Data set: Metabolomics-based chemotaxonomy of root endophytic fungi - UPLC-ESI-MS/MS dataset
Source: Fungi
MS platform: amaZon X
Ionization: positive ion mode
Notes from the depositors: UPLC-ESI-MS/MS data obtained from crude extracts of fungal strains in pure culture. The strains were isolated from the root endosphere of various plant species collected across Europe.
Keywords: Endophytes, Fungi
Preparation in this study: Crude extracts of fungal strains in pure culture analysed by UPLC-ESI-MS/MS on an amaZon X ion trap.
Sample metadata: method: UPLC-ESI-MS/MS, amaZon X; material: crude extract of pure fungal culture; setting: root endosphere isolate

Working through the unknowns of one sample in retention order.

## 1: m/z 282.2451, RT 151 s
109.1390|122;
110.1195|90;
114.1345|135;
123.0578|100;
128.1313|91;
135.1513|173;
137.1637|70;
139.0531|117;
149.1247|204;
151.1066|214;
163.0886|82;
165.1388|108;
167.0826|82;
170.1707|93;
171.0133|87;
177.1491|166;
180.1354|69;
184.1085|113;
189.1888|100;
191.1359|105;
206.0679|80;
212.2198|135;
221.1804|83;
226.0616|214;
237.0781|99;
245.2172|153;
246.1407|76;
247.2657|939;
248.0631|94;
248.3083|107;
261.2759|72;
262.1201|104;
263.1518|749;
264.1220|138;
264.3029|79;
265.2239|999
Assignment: Tentative composition C17H32NO2+. A better scan would help confirm this. Much of the strong signal is not assigned to this ion.

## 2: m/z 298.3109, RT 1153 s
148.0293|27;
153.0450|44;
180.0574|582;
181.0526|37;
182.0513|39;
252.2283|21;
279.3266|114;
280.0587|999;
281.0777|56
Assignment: Tentative composition C19H40NO+. Much of the strong signal is not assigned to this ion.
